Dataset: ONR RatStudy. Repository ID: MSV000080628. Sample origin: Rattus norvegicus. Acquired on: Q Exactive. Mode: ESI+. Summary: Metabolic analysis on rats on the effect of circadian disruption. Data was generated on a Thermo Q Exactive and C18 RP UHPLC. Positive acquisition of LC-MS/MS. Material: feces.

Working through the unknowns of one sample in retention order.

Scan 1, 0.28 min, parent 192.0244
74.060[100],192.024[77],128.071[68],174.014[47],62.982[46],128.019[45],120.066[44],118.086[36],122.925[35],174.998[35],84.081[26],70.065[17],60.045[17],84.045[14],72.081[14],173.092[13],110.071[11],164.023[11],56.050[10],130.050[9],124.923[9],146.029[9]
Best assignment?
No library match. Formula candidates: C6H11NO2PS+, score 0.09. Mass differences fit NH3 to 174.998, H2O to 174.014, C5H7NO3 to 62.982.

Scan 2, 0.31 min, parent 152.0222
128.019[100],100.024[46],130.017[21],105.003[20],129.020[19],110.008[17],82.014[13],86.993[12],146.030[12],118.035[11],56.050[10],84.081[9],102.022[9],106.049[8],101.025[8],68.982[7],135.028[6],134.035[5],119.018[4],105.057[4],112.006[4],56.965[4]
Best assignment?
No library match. No confident formula. Mass differences fit H2S to 118.035.

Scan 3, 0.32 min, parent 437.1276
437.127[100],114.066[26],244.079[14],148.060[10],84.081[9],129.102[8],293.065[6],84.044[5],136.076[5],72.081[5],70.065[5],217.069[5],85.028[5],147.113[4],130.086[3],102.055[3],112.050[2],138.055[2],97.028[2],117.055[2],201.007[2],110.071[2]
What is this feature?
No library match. Formula candidates: C22H21N4O4S+, score 0.21. Fragments with one fitting formula: 147.113 C6H15N2O2+, 117.055 C5H9O3+, 112.050 C4H6N3O+, 102.055 C4H8NO2+, 85.028 C4H5O2+, 84.081 C5H10N+, 84.044 C4H6NO+, 72.081 C4H10N+, 70.065 C4H8N+. Often a marker: 84.081 (lysine or pipecolate immonium), 84.044 (glutamate or glutamine fragment), 70.065 (proline immonium); isomers are possible.

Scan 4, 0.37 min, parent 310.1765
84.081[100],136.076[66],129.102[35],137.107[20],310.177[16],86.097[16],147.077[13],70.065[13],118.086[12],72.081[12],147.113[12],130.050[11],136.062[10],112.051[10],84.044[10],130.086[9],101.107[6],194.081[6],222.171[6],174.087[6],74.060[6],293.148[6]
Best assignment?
[M+H]+ of C15H23N3O4; a weak lead is H-Lys-Tyr-OH, NCCCCC(N)C(=O)NC(Cc1ccc(O)cc1)C(=O)O or something close to it. Likely class: Carboxylic acids and derivatives. (p = 0.52).
Peaks: m/z 310.177 C15H24N3O4+ (precursor) | m/z 293.148 C15H21N2O4+ (loss of NH3) | m/z 194.081 C10H12NO3+ | m/z 174.087 C6H12N3O3+ | m/z 147.113 C6H15N2O2+ | m/z 147.077 C5H11N2O3+ | m/z 137.107 C8H13N2+ | m/z 136.076 C8H10NO+ | m/z 130.086 C6H12NO2+ | m/z 130.050 C5H8NO3+ | m/z 129.102 C6H13N2O+ | m/z 118.086 C5H12NO2+ | m/z 112.051 C4H6N3O+ | m/z 101.107 C5H13N2+ | m/z 86.097 C5H12N+ | m/z 84.081 C5H10N+ | m/z 84.044 C4H6NO+ | m/z 74.060 C3H8NO+ | m/z 72.081 C4H10N+ | m/z 70.065 C4H8N+
Chance of each structure for C15H23N3O4 [M+H]+: H-Lys-Tyr-OH, NCCCCC(N)C(=O)NC(Cc1ccc(O)cc1)C(=O)O, p=39% | tyrosyllysine, NCCCCC(NC(=O)C(N)Cc1ccc(O)cc1)C(=O)O, p=16% | other, p=45%

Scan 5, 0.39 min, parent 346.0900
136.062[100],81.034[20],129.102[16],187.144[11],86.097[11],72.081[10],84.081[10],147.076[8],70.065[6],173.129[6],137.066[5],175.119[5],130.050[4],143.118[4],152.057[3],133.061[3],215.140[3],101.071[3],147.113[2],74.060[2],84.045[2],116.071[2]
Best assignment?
[M+H]+ of C11H16N5O6P; a weak lead is COP(=O)(O)OCC1OC(n2cnc3c(N)ncnc32)CC1O or something close to it. (p = 0.51).
Peaks: m/z 173.129 C8H17N2O2+ | m/z 147.076 C5H11N2O3+ | m/z 143.118 C7H15N2O+ | m/z 136.062 C5H6N5+ | m/z 130.050 C5H8NO3+ | m/z 129.102 C6H13N2O+ | m/z 86.097 C5H12N+ | m/z 84.081 C5H10N+ | m/z 81.034 C5H5O+ | m/z 72.081 C4H10N+ | m/z 70.065 C4H8N+
Chance of each structure for C11H16N5O6P [M+H]+: COP(=O)(O)OCC1OC(n2cnc3c(N)ncnc32)CC1O, p=13% | COC1CC(n2cnc3c(N)ncnc32)OC1COP(=O)(O)O, p=13% | other, p=74%

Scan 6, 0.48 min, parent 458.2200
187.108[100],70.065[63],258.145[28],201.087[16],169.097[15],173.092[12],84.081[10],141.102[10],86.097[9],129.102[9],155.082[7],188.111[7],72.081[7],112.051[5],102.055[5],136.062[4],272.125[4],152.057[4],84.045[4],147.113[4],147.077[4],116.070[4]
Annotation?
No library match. No confident formula. Fragments with one fitting formula: 173.092 C7H13N2O3+, 86.097 C5H12N+, 84.081 C5H10N+, 72.081 C4H10N+, 70.065 C4H8N+. Often a marker: 70.065 (proline immonium); isomers are possible.

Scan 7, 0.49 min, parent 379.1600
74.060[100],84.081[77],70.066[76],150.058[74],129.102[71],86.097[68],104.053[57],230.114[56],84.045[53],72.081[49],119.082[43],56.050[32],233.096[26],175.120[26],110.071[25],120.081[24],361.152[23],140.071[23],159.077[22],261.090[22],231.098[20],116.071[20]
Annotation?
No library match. Formula candidates: C17H23N4O6+, score 0.09. Fragments with one fitting formula: 159.077 C6H11N2O3+, 140.071 C7H10NO2+, 120.081 C8H10N+, 119.082 C4H11N2O2+, 116.071 C5H10NO2+, 86.097 C5H12N+, 84.081 C5H10N+, 84.045 C4H6NO+, 74.060 C3H8NO+, 72.081 C4H10N+, 70.066 C4H8N+, 56.050 C3H6N+. Often a marker: 120.081 (phenylalanine immonium), 86.097 (leucine or isoleucine immonium), 84.081 (lysine or pipecolate immonium); isomers are possible.

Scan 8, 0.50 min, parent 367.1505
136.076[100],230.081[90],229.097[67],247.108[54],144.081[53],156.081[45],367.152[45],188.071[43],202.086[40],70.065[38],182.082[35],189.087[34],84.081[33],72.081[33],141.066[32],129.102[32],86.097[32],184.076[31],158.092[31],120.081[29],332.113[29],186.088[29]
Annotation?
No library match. Formula candidates: C17H23N2O7+, score 0.65. Under C17H23N2O7+: assigned ions: 332.113 C17H18NO6+, 247.108 C13H15N2O3+, 230.081 C13H12NO3+, 229.097 C13H13N2O2+, 202.086 C12H12NO2+, 189.087 C7H13N2O4+, 188.071 C11H10NO2+, 184.076 C12H10NO+, 182.082 C9H12NO3+, 156.081 C11H10N+, 144.081 C10H10N+, 141.066 C6H9N2O2+, 136.076 C8H10NO+, 129.102 C6H13N2O+, 120.081 C8H10N+, 86.097 C5H12N+, 84.081 C5H10N+, 72.081 C4H10N+, 70.065 C4H8N+. Mass differences fit H2O + NH3 to 332.113.

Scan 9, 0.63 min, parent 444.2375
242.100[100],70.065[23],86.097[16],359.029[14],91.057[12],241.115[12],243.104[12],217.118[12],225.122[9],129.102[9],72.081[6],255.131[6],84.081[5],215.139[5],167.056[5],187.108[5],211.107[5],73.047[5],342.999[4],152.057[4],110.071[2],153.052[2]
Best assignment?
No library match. No confident formula. Fragments with one fitting formula: 86.097 C5H12N+, 84.081 C5H10N+, 72.081 C4H10N+, 70.065 C4H8N+. Often a marker: 86.097 (leucine or isoleucine immonium), 70.065 (proline immonium); isomers are possible.

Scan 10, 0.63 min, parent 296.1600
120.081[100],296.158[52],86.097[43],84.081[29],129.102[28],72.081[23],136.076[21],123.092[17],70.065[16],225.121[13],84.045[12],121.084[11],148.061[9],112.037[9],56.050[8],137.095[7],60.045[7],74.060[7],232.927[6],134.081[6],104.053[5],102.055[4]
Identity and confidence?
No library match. Formula candidates: C14H22N3O4+, score 0.47. Fragments with one fitting formula: 134.081 C5H12NO3+, 123.092 C7H11N2+, 120.081 C8H10N+, 86.097 C5H12N+, 84.081 C5H10N+, 84.045 C4H6NO+, 74.060 C3H8NO+, 72.081 C4H10N+, 70.065 C4H8N+, 60.045 C2H6NO+, 56.050 C3H6N+. Often a marker: 120.081 (phenylalanine immonium), 86.097 (leucine or isoleucine immonium), 84.081 (lysine or pipecolate immonium); isomers are possible.

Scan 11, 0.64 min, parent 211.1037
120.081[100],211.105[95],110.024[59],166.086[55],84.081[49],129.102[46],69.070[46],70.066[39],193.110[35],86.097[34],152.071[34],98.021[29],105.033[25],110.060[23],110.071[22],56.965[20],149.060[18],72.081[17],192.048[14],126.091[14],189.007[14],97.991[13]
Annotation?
Ion formula probably C8H16N2NaO3+. (p = 0.51).
Peaks: m/z 211.105 C8H16N2NaO3+ (precursor) | m/z 152.071 C8H10NO2+ (loss of H6NNaO) | m/z 129.102 C6H13N2O+ (loss of C2H3NaO2) | m/z 126.091 C7H12NO+ (loss of CH4NNaO2) | m/z 120.081 C8H10N+ (loss of H6NNaO3) | m/z 110.060 C6H8NO+ | m/z 110.024 C5H4NO2+ | m/z 105.033 C7H5O+ | m/z 98.021 C2H5NNaO2+ | m/z 86.097 C5H12N+ | m/z 84.081 C5H10N+ | m/z 72.081 C4H10N+ | m/z 70.066 C4H8N+ | m/z 69.070 C5H9+

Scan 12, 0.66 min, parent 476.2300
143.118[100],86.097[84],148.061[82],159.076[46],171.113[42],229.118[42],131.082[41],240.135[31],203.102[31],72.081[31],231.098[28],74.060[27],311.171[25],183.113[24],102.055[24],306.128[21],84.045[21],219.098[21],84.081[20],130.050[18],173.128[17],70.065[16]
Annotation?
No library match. No confident formula. Fragments with one fitting formula: 159.076 C6H11N2O3+, 131.082 C5H11N2O2+, 130.050 C5H8NO3+, 102.055 C4H8NO2+, 86.097 C5H12N+, 84.081 C5H10N+, 84.045 C4H6NO+, 74.060 C3H8NO+, 72.081 C4H10N+, 70.065 C4H8N+. Often a marker: 86.097 (leucine or isoleucine immonium), 84.081 (lysine or pipecolate immonium), 84.045 (glutamate or glutamine fragment); isomers are possible.

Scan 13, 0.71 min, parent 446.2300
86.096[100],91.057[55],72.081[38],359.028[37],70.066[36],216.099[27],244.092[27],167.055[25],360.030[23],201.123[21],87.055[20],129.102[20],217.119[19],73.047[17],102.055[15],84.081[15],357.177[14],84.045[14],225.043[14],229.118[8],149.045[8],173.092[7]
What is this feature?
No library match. No confident formula. Fragments with one fitting formula: 173.092 C7H13N2O3+, 102.055 C4H8NO2+, 87.055 C3H7N2O+, 86.096 C5H12N+, 84.081 C5H10N+, 84.045 C4H6NO+, 72.081 C4H10N+, 70.066 C4H8N+. Often a marker: 86.096 (leucine or isoleucine immonium), 84.081 (lysine or pipecolate immonium), 70.066 (proline immonium); isomers are possible.

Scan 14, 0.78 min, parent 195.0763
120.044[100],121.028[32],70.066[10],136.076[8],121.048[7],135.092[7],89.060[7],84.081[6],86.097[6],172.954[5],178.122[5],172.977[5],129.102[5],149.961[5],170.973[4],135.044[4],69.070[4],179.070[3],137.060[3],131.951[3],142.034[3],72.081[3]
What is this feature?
[M+H]+ of C9H10N2O3, probably 4-Aminohippuric acid, Nc1ccc(C(=O)NCC(=O)O)cc1. Likely class: Benzene and substituted derivatives. (p = 0.80).
Peaks: m/z 136.076 C8H10NO+ (loss of CHNO2) | m/z 135.044 C8H7O2+ (loss of CH4N2O) | m/z 121.028 C7H5O2+ (loss of C2H6N2O) | m/z 120.044 C7H6NO+ from *C(=O)c1ccc(N)cc1 | m/z 70.066 C4H8N+
Chance of each structure for C9H10N2O3 [M+H]+: 4-Aminohippuric acid, Nc1ccc(C(=O)NCC(=O)O)cc1, p=80% | other, p=20%

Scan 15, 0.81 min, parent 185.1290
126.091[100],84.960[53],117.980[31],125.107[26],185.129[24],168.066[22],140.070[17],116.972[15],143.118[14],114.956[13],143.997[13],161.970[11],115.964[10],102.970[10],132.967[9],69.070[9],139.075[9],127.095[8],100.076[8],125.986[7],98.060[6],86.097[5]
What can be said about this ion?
Ion formula probably C9H17N2O2+.
